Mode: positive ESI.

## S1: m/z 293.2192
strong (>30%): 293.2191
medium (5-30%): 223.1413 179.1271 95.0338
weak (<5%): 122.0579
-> Likely formula C15H30N2O2 ([M+Na]+, ion C15H30N2NaO2+). Another ion of the same compound would help confirm this. Estimated probability 0.71. Eluted at 10.7 min.
Fragment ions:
  223.1413 = C10H20N2NaO2+ loss of C5H10
  293.2191 = C15H30N2NaO2+ precursor

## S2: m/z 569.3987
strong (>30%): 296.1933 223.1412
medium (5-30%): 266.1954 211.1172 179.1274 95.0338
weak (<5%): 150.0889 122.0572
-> Ion formula probably C26H54N6NaO6+. Estimated probability 0.76. Eluted at 10.7 min.
Fragment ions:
  122.0572 = C5H9NNaO+

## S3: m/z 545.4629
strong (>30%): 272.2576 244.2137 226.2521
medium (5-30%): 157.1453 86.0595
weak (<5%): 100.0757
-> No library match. Ranked ion formulas (unconfirmed): C34H61N2O3+ (score 0.13, explains 100%). Low-mass fragments fit 86.0595 C4H8NO+. Eluted at 10.8 min.

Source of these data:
Organism: Burkholderia cenocepacia
Acquired on: impact II
Preparation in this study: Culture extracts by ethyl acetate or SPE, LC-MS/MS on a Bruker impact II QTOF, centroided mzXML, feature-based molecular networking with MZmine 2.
Time: 48 h
Medium: LB
Strain: K562
Extract: solid-phase extraction
Dataset: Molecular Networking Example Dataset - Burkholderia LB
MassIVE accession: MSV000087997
